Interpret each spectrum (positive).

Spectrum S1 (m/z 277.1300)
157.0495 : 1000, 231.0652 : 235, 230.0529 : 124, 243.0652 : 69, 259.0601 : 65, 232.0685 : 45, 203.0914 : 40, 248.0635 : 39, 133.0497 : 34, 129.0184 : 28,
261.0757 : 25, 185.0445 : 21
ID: Tentatively Triethyl citrate, CCOC(=O)CC(O)(CC(=O)OCC)C(=O)OCC or a related isomer (C12H20O7, [M+H]+). (p = 0.65). Elutes at 32.8 min.
Peak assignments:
- m/z 157.0495 C7H9O4+ (loss of C5H12O3)
Structure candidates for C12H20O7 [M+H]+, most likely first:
- 42% Triethyl citrate, CCOC(=O)CC(O)(CC(=O)OCC)C(=O)OCC
- 58% something else

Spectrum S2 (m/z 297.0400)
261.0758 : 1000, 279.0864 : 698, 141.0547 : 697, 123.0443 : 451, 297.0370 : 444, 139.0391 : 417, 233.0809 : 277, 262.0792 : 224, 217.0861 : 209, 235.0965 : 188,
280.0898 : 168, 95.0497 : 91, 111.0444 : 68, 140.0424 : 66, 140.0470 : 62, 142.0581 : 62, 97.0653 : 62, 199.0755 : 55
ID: By mass alone: 111.0444 C6H7O2+, 95.0497 C6H7O+. No confident formula. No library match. Elutes at 32.8 min.

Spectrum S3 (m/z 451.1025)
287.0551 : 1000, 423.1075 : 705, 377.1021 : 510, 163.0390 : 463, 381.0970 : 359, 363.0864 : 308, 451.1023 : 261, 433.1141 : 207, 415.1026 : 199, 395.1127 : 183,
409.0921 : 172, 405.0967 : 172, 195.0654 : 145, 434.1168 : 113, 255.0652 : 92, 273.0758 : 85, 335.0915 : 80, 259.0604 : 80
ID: C24H19O9+; most likely C24H18O9 as [M+H]+. No structure assigned. (p = 0.82). Elutes at 32.8 min.
Peak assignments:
- m/z 163.0390 C9H7O3+
- m/z 195.0654 C10H11O4+
- m/z 255.0652 C15H11O4+ (loss of C9H8O5)
- m/z 259.0604 C14H11O5+ (loss of C10H8O4)
- m/z 273.0758 C15H13O5+ (loss of C9H6O4)
- m/z 287.0551 C15H11O6+ (loss of C9H8O3)
- m/z 335.0915 C20H15O5+ (loss of C4H4O4)
- m/z 363.0864 C21H15O6+ (loss of C3H4O3)
- m/z 377.1021 C22H17O6+ (loss of C2H2O3)
- m/z 381.0970 C21H17O7+ (loss of C3H2O2)
- m/z 395.1127 C22H19O7+ (loss of C2O2)
- m/z 405.0967 C23H17O7+ (loss of CH2O2)
- m/z 409.0921 C22H17O8+ (loss of C2H2O)
- m/z 423.1075 C23H19O8+ (loss of CO)
- m/z 451.1023 C24H19O9+ precursor
Structure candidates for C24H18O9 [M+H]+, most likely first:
- 12% COc1cc(C2CC(=O)Oc3c(C(C)=O)c(O)c4c(C)cc(=O)oc4c32)cc2c1OC=CO2 (in silico)
- 88% something else

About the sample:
Source: Aspergillus nidulans
Acquired on: Q Exactive
Preparation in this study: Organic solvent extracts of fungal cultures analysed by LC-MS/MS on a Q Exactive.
This injection: genotype: rpdA knockdown; strain: FGSC A4; extract: organic solvent extract
Title: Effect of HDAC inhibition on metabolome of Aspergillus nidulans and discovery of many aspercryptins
